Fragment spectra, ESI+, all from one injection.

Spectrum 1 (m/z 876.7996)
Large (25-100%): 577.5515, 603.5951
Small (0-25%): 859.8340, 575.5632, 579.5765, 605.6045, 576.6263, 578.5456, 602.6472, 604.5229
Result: Best ion formula, uncertain: C55H106NO6+. Observed at 4395 s.

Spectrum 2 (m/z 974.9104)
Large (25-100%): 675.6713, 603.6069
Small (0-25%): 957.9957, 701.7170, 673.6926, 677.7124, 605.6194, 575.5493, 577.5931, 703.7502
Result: Best ion formula, uncertain: C62H120NO6+. Observed at 4396 s.

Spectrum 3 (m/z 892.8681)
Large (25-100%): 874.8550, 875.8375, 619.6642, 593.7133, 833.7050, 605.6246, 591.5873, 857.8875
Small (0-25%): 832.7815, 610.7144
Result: Best ion formula, uncertain: C57H114NO5+. Observed at 4400 s.

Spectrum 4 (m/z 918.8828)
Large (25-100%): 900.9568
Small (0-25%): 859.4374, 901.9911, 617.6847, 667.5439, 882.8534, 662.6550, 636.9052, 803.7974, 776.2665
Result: Best ion formula, uncertain: C59H116NO5+. A better scan would help confirm this. Observed at 4401 s.

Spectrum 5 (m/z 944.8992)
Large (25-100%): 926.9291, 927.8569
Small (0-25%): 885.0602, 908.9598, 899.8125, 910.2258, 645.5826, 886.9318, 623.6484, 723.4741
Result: Best ion formula, uncertain: C61H118NO5+. A better scan would help confirm this. Observed at 4407 s.

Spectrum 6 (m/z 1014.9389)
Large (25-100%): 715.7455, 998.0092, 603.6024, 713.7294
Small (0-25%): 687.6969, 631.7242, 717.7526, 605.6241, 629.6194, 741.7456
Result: Best ion formula, uncertain: C65H124NO6+. Observed at 4408 s.

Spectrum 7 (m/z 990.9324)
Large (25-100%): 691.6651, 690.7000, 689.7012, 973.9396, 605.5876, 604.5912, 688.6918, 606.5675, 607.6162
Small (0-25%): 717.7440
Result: Best ion formula, uncertain: C63H122NO6+. The selected precursor is its M+2 isotope peak. Observed at 4410 s.

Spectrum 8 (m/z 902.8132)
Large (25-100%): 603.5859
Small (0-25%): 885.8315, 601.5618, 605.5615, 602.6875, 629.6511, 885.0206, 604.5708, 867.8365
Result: Composition C57H108NO6+; not identified further. A better scan would help confirm this. Some main peaks are unassigned, so the spectrum may be mixed. Observed at 4415 s.

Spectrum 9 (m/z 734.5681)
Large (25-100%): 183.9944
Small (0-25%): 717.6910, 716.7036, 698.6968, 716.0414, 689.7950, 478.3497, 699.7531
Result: Composition C40H81NO8P+; not identified further. A better scan would help confirm this. Observed at 4418 s.

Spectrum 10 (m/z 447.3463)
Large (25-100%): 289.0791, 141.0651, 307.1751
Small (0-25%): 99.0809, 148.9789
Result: Best ion formula, uncertain: C28H47O4+. A better scan would help confirm this. Some main peaks are unassigned, so the spectrum may be mixed. Observed at 4419 s.

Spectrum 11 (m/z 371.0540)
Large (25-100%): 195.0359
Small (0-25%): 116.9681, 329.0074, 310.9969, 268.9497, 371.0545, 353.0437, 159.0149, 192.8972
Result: Reads as metal adduct ion. Observed at 4421 s.

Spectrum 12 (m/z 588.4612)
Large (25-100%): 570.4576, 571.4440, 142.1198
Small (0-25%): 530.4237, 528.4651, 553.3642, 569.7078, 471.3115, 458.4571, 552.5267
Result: Best ion formula, uncertain: C36H62NO5+. Observed at 4423 s.

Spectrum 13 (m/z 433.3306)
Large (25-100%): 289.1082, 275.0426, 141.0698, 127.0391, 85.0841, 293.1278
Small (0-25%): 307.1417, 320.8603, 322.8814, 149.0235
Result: By mass alone: 141.0698 C11H9+, 127.0391 C6H7O3+. Observed at 4425 s.

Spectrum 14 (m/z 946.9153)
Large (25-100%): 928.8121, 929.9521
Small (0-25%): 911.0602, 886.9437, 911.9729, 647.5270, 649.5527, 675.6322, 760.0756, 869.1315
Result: Best ion formula, uncertain: C61H120NO5+. A better scan would help confirm this. Observed at 4435 s.

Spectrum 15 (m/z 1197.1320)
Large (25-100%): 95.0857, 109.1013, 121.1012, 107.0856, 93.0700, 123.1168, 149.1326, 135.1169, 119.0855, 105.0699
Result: By mass alone: 149.1326 C11H17+, 135.1169 C10H15+, 123.1168 C9H15+, 121.1012 C9H13+, 119.0855 C9H11+, 109.1013 C8H13+, 107.0856 C8H11+, 105.0699 C8H9+, 95.0857 C7H11+, 93.0700 C7H9+. Observed at 4435 s.

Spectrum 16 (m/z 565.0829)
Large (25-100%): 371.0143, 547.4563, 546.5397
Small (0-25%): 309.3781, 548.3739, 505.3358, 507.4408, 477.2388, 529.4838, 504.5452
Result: Best ion formula, uncertain: C16H27N2O16P2+. A better scan would help confirm this. Observed at 4438 s.

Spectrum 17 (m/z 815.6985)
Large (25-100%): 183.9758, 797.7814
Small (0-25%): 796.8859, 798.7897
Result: Best ion formula, uncertain: C47H96N2O6P+. Observed at 4440 s.

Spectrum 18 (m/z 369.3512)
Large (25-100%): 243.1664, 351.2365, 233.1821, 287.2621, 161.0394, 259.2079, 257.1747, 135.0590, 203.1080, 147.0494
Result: Composition C27H45+; not identified further. A better scan would help confirm this. Some main peaks are unassigned, so the spectrum may be mixed. Observed at 4441 s.

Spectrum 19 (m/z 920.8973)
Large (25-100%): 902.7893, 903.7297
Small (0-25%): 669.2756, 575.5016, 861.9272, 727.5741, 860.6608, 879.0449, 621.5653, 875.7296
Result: Best ion formula, uncertain: C59H118NO5+. A better scan would help confirm this. Observed at 4442 s.

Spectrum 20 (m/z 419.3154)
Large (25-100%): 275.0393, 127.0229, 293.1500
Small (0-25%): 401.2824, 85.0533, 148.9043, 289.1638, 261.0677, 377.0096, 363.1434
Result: Composition C26H43O4+; not identified further. A better scan would help confirm this. Some main peaks are unassigned, so the spectrum may be mixed. Observed at 4449 s.

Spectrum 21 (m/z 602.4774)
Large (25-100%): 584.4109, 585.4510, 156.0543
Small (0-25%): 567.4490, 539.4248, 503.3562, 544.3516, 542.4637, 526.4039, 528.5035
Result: Best ion formula, uncertain: C37H64NO5+. Observed at 4452 s.

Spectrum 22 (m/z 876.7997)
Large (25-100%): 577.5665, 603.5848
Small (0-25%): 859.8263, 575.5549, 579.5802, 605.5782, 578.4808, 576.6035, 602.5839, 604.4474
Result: Composition C55H106NO6+; not identified further. A better scan would help confirm this. Observed at 4454 s.

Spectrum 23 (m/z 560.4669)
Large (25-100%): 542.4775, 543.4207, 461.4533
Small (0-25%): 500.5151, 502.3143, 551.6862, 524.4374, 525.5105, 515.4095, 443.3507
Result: Best ion formula, uncertain: C35H62NO4+. A better scan would help confirm this. Some main peaks are unassigned, so the spectrum may be mixed. Observed at 4457 s.

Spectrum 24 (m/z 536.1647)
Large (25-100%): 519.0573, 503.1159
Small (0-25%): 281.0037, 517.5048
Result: Reads as siloxane background ion. A better scan would help confirm this. Observed at 4467 s.

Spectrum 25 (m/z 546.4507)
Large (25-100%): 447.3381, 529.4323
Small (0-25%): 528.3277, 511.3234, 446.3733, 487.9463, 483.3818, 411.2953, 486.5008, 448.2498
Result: Best ion formula, uncertain: C34H60NO4+. Observed at 4474 s.

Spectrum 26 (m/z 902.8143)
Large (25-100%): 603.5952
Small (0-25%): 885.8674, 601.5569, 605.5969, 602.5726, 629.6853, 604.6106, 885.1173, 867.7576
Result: Best ion formula, uncertain: C57H108NO6+. Observed at 4479 s.
Peaks:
602.5726 C36H76NO5+
601.5569 C40H73O3+

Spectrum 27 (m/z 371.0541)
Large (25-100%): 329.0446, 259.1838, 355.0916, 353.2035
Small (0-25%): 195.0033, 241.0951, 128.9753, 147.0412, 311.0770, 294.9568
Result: Reads as metal adduct ion. A better scan would help confirm this. Observed at 4483 s.

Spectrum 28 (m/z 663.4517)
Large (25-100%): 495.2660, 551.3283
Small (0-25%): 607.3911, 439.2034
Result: Likely Tris(2,4-di-tert-butylphenyl)phosphate, CC(C)(C)c1ccc(OP(=O)(Oc2ccc(C(C)(C)C)cc2C(C)(C)C)Oc2ccc(C(C)(C)C)cc2C(C)(C)C)c(C(C)(C)C)c1 (C42H63O4P, [M+H]+). Observed at 4487 s.
Peaks:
607.3911 C38H56O4P+ loss of C4H8
551.3283 C34H48O4P+ loss of C8H16
495.2660 C30H40O4P+ loss of C12H24
439.2034 C26H32O4P+
Possible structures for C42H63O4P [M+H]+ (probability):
Tris(2,4-di-tert-butylphenyl)phosphate, CC(C)(C)c1ccc(OP(=O)(Oc2ccc(C(C)(C)C)cc2C(C)(C)C)Oc2ccc(C(C)(C)C)cc2C(C)(C)C)c(C(C)(C)C)c1, p=0.80
tris(3,5-ditert-butylphenyl) phosphate, CC(C)(C)c1cc(OP(=O)(Oc2cc(C(C)(C)C)cc(C(C)(C)C)c2)Oc2cc(C(C)(C)C)cc(C(C)(C)C)c2)cc(C(C)(C)C)c1, p=0.04
not listed, p=0.16

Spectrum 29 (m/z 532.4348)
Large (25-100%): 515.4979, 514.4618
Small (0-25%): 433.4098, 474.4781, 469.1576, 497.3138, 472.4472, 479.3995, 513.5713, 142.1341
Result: Best ion formula, uncertain: C33H58NO4+. A better scan would help confirm this. Some main peaks are unassigned, so the spectrum may be mixed. Observed at 4490 s.

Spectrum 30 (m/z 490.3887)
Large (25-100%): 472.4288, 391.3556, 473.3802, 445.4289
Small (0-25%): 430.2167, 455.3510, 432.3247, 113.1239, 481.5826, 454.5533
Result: Best ion formula, uncertain: C30H52NO4+. Observed at 4497 s.

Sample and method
Species: Mus musculus
MS platform: LTQ Orbitrap Velos Pro
Preparation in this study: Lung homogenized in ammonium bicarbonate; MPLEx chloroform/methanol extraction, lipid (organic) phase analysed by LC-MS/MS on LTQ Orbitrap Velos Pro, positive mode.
This injection: time: 2 days; material: lung; method: lipidomics LC-MS/MS positive mode, LTQ Orbitrap Velos Pro
Data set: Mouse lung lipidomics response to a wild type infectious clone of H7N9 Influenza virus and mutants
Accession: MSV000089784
